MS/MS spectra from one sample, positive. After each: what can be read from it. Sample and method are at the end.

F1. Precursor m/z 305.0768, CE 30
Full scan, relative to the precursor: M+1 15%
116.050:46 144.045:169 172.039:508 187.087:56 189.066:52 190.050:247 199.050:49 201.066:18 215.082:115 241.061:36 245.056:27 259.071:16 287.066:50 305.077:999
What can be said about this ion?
Peaks explained: 215.082 C12H11N2O2+, 190.050 C10H8NO3+, 189.066 C10H9N2O2+, 187.087 C11H11N2O+, 172.039 C10H6NO2+, 144.045 C9H6NO+. [M+H]+ of C14H12N2O6; a weak lead is 2-(2-oxo-1,2-dihydroquinoline-4-carboxamido)succinic acid, O=C(O)CC(NC(=O)c1cc(O)nc2ccccc12)C(=O)O or something close to it. Confidence 0.51. tR 5.1 min.
Structure candidates for C14H12N2O6 [M+H]+, most likely first: 2-(2-oxo-1,2-dihydroquinoline-4-carboxamido)succinic acid, O=C(O)CC(NC(=O)c1cc(O)nc2ccccc12)C(=O)O, p=0.30; not listed, p=0.70

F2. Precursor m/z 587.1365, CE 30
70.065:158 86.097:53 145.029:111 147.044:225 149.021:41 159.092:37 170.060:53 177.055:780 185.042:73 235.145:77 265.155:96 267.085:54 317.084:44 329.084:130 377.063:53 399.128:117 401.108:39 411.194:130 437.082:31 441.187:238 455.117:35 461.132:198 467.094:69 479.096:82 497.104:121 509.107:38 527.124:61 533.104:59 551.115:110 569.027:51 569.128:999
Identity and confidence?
By mass alone: 86.097 C5H12N+, 70.065 C4H8N+. The spectrum may be mixed. tR 5.1 min.

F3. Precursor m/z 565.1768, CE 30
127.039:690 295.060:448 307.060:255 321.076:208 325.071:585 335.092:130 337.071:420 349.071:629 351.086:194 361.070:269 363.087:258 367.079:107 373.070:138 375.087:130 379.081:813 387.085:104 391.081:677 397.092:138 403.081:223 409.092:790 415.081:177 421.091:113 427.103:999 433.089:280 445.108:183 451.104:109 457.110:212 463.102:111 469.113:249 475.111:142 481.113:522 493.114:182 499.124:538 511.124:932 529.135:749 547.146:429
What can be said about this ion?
Composition C23H33O16+; not identified further. This scan alone may not settle the call. Much of the strong signal is not assigned to this ion. The spectrum may be mixed. tR 5.1 min.

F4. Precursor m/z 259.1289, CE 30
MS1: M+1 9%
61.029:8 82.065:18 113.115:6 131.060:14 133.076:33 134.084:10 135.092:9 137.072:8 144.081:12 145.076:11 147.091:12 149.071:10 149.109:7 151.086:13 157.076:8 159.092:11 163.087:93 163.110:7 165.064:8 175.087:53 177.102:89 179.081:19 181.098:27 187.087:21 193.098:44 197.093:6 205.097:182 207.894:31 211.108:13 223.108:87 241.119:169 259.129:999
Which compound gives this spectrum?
Precursor loses H2O to 241.119, 2 H2O to 223.108, 3 H2O to 205.097. Assigned ions: 241.119 C11H17N2O4+, 223.108 C11H15N2O3+, 205.097 C11H13N2O2+, 177.102 C10H13N2O+, 175.087 C10H11N2O+, 163.087 C9H11N2O+. [M+H]+ of C11H18N2O5; a weak lead is 4-[5-(2,3-dihydroxypropyl)pyrazin-2-yl]butane-1,2,3-triol, OCC(O)Cc1cnc(CC(O)C(O)CO)cn1 or something close to it. Confidence 0.51. tR 5.2 min.
Structure candidates for C11H18N2O5 [M+H]+, most likely first: 4-[5-(2,3-dihydroxypropyl)pyrazin-2-yl]butane-1,2,3-triol, OCC(O)Cc1cnc(CC(O)C(O)CO)cn1, p=0.20; 4-[6-(2,3-dihydroxypropyl)pyrazin-2-yl]butane-1,2,3-triol, OCC(O)Cc1cncc(CC(O)C(O)CO)n1, p=0.19; not listed, p=0.61

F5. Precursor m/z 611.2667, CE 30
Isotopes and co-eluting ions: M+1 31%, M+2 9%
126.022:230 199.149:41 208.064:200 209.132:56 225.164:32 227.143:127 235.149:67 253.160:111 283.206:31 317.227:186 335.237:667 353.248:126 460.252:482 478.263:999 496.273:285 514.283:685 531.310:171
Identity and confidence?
Precursor loses SO3 to 531.310. Assigned ions: 514.283 C26H44NO7S+, 126.022 C2H8NO3S+. C26H47N2O10S2+; most likely C26H43NO10S2 as [M+NH4]+. No structure assigned. Confidence 0.83. tR 5.2 min.
Structure candidates for C26H43NO10S2 [M+NH4]+, most likely first: CC(CCC(=O)NCCS(=O)(=O)O)C1CCC2C3C(=O)CC4CC(OS(=O)(=O)O)CCC4(C)C3CC(O)C12C (in silico), p=0.06; CC(CCC(=O)NCCS(=O)(=O)O)C1CCC2C3C(OS(=O)(=O)O)CC4CC(=O)CCC4(C)C3CC(O)C12C (in silico), p=0.04; not listed, p=0.90

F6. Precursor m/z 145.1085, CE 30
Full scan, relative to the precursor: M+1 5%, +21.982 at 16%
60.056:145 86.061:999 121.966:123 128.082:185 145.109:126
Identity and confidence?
Precursor loses NH3 to 128.082. Peaks explained: 128.082 C5H10N3O+, 86.061 C4H8NO+. [M+H]+ of C5H12N4O, probably 4-guanidinobutanamide, NC(=O)CCCN=C(N)N. Confidence 0.82. tR 5.2 min.
Structure candidates for C5H12N4O [M+H]+, most likely first: 4-guanidinobutanamide, NC(=O)CCCN=C(N)N, p=0.82; not listed, p=0.18

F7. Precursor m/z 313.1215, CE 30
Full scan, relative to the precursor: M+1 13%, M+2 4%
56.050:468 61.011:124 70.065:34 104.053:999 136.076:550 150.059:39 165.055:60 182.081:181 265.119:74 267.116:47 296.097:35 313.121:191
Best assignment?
Main product ions: 136.076 C8H10NO+, 104.053 C4H10NS+. [M+H]+ of C14H20N2O4S; probably Methionyl-tyrosine, CSCCC(N)C(=O)NC(Cc1ccc(O)cc1)C(=O)O or a near isomer. Class: Carboxylic acids and derivatives. Confidence 0.74. tR 5.2 min.
Structure candidates for C14H20N2O4S [M+H]+, most likely first: Methionyl-tyrosine, CSCCC(N)C(=O)NC(Cc1ccc(O)cc1)C(=O)O, p=0.74; Tyr-Met, CSCCC(NC(=O)C(N)Cc1ccc(O)cc1)C(=O)O, p=0.03; not listed, p=0.23

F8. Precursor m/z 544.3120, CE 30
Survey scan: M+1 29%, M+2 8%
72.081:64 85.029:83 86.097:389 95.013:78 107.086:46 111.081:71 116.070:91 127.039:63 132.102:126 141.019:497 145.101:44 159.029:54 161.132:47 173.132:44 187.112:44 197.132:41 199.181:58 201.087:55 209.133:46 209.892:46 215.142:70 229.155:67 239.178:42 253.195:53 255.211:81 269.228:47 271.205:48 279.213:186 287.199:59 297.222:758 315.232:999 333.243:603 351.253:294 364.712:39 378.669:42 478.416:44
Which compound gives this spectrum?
By mass alone: 141.019 C6H5O4+, 132.102 C6H14NO2+, 86.097 C5H12N+. tR 5.2 min.

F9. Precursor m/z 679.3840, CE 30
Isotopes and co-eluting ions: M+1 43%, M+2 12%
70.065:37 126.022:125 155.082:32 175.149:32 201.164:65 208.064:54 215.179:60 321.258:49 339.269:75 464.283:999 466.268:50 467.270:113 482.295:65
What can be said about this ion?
Main product ions: 482.295 C26H44NO5S+, 339.269 C24H35O+, 201.164 C15H21+, 126.022 C2H8NO3S+. C32H59N2O11S+; most likely C32H55NO11S as [M+NH4]+. No structure assigned. tR 5.2 min.

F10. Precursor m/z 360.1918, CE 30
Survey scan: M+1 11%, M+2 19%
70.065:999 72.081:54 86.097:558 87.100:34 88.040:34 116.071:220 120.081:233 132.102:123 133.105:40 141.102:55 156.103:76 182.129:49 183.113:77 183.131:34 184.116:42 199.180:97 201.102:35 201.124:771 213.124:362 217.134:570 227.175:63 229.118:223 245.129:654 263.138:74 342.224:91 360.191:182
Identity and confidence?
Main product ions: 245.129 C14H17N2O2+, 201.124 C9H17N2O3+, 70.065 C4H8N+. [M+H]+ of C19H25N3O4; a weak lead is Pro-Phe-Pro, O=C(NC(Cc1ccccc1)C(=O)N1CCCC1C(=O)O)C1CCCN1 or something close to it. Class: Polypeptides. Confidence 0.52. tR 5.2 min.
Structure candidates for C19H25N3O4 [M+H]+, most likely first: Pro-Phe-Pro, O=C(NC(Cc1ccccc1)C(=O)N1CCCC1C(=O)O)C1CCCN1, p=0.40; Phe-Pro-Pro, NC(Cc1ccccc1)C(=O)N1CCCC1C(=O)N1CCCC1C(=O)O, p=0.05; not listed, p=0.55

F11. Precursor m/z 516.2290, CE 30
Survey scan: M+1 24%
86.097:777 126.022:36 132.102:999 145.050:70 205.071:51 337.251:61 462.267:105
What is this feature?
Main product ions: 205.071 C8H13O6+, 145.050 C6H9O4+, 132.102 C6H14NO2+, 86.097 C5H12N+. Ion formula probably C20H38NO14+. Confidence 0.82. tR 5.2 min.

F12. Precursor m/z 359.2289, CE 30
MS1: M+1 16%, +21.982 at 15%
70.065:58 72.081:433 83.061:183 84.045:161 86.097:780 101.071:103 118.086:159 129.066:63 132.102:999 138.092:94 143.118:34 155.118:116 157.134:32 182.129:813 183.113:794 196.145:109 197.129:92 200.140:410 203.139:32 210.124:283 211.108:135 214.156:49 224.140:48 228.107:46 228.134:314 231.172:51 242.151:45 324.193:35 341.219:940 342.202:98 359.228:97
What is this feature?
Precursor loses H2O to 341.219. Peaks explained: 341.219 C16H29N4O4+, 182.129 C9H16N3O+, 132.102 C6H14NO2+. [M+H]+ of C16H30N4O5; a weak lead is Gln-Val-Leu, CC(C)CC(NC(=O)C(NC(=O)C(N)CCC(N)=O)C(C)C)C(=O)O or something close to it. Confidence 0.50. tR 5.3 min.

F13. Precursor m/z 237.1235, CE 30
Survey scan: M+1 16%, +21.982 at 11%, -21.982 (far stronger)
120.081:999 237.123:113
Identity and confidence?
C12H17N2O3+; most likely C12H16N2O3 as [M+H]+. No structure assigned. Class: Carboxylic acids and derivatives. This scan alone may not settle the call. Confidence 0.93. tR 5.3 min.
Structure candidates for C12H16N2O3 [M+H]+, most likely first: Ala-phe, CC(N)C(=O)NC(Cc1ccccc1)C(=O)O, p=0.28; not listed, p=0.72

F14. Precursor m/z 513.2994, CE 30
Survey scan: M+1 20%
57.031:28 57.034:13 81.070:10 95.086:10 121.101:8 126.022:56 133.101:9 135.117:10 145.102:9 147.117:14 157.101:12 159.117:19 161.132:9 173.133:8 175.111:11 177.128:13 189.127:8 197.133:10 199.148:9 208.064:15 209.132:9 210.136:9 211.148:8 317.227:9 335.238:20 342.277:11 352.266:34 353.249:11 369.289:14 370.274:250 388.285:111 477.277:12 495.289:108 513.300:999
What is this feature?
Precursor loses H2O to 495.289. Peaks explained: 495.289 C26H43N2O5S+, 388.285 C24H38NO3+, 370.274 C24H36NO2+. C26H45N2O6S+; most likely C26H44N2O6S as [M+H]+. No structure assigned. Confidence 0.79. tR 5.3 min.

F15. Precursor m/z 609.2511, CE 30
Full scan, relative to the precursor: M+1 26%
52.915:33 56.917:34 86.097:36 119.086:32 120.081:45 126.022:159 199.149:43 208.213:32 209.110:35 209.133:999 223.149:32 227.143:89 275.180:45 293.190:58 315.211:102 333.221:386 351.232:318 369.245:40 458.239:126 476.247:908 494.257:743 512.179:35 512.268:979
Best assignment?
Fragment formulas: 512.268 C26H42NO7S+, 315.211 C24H27+, 227.143 C16H19O+, 126.022 C2H8NO3S+. Ion formula probably C26H45N2O10S2+. Confidence 0.76. tR 5.3 min.
Structure candidates for C26H41NO10S2 [M+NH4]+, most likely first: CC(CCC(=O)NCCS(=O)(=O)O)C1CCC2C3C(=O)CC4CC(=O)CCC4(C)C3CC(OS(=O)(=O)O)C12C (in silico), p=0.11; CC(CCC(=O)NCCS(=O)(=O)O)C1CCC2C3C(OS(=O)(=O)O)CC4=CC(=O)CCC4(C)C3CC(O)C12C (in silico), p=0.04; not listed, p=0.85

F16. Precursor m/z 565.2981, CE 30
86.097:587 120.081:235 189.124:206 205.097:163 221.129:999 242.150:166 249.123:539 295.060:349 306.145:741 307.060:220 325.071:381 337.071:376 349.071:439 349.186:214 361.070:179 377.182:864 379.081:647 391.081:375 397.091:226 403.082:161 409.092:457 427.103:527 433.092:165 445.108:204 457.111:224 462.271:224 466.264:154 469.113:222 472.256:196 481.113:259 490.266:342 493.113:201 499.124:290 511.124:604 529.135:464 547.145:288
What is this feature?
Precursor loses C2H5NO2 to 490.266. Ion formula probably C26H41N6O8+. The call may need more than this one scan. The spectrum may be mixed. tR 5.3 min.

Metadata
MS platform: Thermo Q Exactive HF hybrid Orbitrap
Run type: pooled QC
This injection: chromatography: HILIC; XBridge BEH Amide (100 x 2.1mm,2.5um); material: Feces
Data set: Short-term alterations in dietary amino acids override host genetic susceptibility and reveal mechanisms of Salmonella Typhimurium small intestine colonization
